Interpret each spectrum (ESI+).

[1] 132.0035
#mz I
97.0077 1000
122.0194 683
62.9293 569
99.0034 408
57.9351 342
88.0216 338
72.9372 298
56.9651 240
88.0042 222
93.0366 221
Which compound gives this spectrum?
Reads as inorganic or metal-containing ion. This scan alone may not settle the call. tR 10.5 min.

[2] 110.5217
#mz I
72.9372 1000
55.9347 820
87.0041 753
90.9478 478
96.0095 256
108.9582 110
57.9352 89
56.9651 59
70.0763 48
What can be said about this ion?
Reads as inorganic or metal-containing ion. tR 10.5 min.

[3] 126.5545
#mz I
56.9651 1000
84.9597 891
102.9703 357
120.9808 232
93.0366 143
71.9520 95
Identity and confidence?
Reads as inorganic or metal-containing ion. tR 10.5 min.

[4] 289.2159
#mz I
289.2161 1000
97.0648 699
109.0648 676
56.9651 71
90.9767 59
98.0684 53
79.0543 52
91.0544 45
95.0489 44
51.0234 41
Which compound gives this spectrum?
[M+H]+ of C19H28O2, probably Testosterone, CC12CCC(=O)C=C1CCC1C2CCC2(C)C(O)CCC12. tR 10.5 min.
Peak formulas, by exact mass: 289.2161 = C19H29O2+ (precursor) | 109.0648 = C7H9O+ | 97.0648 = C6H9O+ | 95.0489 = C6H7O+ | 91.0544 = C7H7+ | 79.0543 = C6H7+ | 51.0234 = C4H3+
Possible structures for C19H28O2 [M+H]+ (probability): Testosterone, CC12CCC(=O)C=C1CCC1C2CCC2(C)C(O)CCC12 (71%) | CC12CCC(=O)C=C1CCC1C3CCCC3(CO)CCC12 (4%) | Benorterone, CC12CCC(=O)C=C1CC1C2CCC2(C)C1CCC2(C)O (3%) | something else (22%)

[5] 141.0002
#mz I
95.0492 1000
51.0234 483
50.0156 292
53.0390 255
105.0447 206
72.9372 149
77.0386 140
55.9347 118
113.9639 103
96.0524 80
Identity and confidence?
The ion is C6H5O2S+. Much of the strong signal is not assigned to this ion. tR 10.5 min.

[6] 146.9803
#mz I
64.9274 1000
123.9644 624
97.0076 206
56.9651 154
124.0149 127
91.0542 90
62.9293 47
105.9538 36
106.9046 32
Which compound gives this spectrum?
Reads as inorganic or metal-containing ion. tR 10.6 min.

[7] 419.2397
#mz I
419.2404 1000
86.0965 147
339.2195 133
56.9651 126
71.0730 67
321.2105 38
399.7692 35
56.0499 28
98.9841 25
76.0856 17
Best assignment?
By mass alone: 86.0965 C5H12N+, 56.0499 C3H6N+. Often a marker: 86.0965 (leucine or isoleucine immonium); isomers are possible. No formula scored well. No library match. tR 10.6 min.

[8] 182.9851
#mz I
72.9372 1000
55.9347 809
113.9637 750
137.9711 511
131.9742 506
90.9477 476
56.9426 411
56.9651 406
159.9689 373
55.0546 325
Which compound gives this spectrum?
Reads as inorganic or metal-containing ion. tR 10.6 min.

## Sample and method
Source: Homo sapiens
Instrument: Q Exactive
Material: plasma
Clinical group: first episode psychosis
Title: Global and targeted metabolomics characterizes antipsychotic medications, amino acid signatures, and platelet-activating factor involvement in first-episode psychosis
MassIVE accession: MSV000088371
